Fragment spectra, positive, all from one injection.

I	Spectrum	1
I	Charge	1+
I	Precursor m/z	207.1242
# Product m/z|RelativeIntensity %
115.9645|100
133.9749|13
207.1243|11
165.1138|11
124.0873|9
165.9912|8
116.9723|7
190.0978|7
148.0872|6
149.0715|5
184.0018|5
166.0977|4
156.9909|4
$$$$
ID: Composition C10H15N4O+; not identified further. A better scan would help confirm this. Much of the strong signal is not assigned to this ion. Observed at 844 s.

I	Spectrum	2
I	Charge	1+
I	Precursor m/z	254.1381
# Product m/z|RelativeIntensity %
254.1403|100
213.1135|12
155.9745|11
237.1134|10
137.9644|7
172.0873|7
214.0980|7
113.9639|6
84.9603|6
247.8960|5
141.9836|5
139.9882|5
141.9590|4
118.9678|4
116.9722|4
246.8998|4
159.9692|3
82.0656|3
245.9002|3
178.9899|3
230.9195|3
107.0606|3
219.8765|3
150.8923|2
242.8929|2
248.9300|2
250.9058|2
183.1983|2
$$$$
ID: Precursor loses NH3 to 237.1134. By mass alone: 172.0873 C10H10N3+, 107.0606 C6H7N2+, 82.0656 C5H8N+. Observed at 845 s.

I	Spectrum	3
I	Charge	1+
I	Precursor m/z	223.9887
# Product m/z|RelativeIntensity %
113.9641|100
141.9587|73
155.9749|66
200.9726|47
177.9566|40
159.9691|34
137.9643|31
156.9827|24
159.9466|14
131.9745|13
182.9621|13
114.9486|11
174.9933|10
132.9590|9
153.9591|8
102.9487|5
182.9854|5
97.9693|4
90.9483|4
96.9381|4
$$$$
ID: Likely inorganic or metal-containing ion. Observed at 845 s.

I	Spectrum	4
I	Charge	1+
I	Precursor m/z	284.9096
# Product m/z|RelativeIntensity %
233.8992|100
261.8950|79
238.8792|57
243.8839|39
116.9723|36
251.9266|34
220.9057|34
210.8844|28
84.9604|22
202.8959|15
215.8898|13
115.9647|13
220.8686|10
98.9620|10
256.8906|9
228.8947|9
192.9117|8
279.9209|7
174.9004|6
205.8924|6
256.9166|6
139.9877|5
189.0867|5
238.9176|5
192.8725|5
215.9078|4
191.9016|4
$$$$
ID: Likely inorganic or metal-containing ion. Observed at 845 s.

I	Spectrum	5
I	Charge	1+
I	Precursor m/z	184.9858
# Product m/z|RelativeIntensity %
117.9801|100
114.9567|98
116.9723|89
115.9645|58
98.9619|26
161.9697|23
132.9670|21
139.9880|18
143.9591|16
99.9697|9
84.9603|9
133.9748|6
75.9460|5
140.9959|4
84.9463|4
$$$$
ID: Likely inorganic or metal-containing ion. Observed at 845 s.

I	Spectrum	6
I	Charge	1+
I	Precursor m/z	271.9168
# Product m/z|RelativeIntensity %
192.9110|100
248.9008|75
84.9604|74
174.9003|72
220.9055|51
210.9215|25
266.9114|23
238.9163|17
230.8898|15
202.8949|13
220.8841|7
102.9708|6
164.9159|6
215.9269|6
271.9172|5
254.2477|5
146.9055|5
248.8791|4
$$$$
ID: Likely inorganic or metal-containing ion. Observed at 846 s.

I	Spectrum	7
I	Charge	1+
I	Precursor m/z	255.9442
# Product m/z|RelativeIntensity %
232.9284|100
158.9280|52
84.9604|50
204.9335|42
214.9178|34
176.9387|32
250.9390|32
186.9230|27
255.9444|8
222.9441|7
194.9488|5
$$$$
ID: Likely inorganic or metal-containing ion. Observed at 846 s.

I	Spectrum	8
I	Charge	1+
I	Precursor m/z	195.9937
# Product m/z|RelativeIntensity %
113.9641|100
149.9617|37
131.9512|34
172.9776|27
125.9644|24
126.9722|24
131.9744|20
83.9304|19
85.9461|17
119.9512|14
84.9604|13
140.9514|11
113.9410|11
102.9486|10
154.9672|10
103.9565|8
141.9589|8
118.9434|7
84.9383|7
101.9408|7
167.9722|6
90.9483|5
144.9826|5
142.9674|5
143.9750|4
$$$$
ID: Likely inorganic or metal-containing ion. Observed at 846 s.

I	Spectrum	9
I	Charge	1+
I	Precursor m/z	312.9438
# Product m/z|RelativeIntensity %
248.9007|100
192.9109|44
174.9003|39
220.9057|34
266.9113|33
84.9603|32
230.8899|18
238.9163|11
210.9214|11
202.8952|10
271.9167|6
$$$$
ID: Likely inorganic or metal-containing ion. Observed at 847 s.

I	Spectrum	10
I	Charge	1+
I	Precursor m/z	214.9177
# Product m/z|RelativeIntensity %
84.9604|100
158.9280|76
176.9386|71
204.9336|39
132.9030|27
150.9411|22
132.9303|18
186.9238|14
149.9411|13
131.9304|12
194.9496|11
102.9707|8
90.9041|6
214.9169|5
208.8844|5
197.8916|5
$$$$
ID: Likely inorganic or metal-containing ion. Observed at 847 s.

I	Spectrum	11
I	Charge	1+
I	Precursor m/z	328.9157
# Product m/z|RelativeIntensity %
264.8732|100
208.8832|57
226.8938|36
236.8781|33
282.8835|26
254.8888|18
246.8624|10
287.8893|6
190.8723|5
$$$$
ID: Likely inorganic or metal-containing ion. Observed at 847 s.

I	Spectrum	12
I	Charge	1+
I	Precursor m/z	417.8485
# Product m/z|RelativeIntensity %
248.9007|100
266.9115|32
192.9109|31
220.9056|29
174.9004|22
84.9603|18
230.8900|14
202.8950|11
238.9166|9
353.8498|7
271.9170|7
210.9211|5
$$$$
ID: Likely inorganic or metal-containing ion. Observed at 847 s.

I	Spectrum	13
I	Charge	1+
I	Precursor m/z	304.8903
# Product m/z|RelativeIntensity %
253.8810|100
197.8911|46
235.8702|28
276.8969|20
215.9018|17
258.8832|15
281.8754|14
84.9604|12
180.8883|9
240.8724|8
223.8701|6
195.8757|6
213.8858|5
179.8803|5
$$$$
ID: Likely inorganic or metal-containing ion. Observed at 848 s.

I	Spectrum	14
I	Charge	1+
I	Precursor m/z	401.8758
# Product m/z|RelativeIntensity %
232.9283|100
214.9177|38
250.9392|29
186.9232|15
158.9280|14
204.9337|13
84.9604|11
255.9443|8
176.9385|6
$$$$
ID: Likely inorganic or metal-containing ion. Observed at 848 s.

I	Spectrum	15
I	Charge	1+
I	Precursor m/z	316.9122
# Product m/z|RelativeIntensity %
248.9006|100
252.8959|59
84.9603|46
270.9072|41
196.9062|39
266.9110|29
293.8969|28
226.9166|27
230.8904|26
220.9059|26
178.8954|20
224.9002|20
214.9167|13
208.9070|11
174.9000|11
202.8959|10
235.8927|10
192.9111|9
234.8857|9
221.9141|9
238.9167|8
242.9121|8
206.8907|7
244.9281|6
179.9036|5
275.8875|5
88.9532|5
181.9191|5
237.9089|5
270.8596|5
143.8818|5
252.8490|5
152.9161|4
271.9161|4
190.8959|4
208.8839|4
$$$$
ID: Likely inorganic or metal-containing ion. Observed at 849 s.

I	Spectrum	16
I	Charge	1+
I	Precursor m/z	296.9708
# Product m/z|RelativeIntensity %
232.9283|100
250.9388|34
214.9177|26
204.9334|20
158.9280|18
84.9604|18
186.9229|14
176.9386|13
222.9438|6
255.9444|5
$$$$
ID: Likely inorganic or metal-containing ion. Observed at 849 s.

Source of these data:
Mass spectrometer: Q Exactive
Sample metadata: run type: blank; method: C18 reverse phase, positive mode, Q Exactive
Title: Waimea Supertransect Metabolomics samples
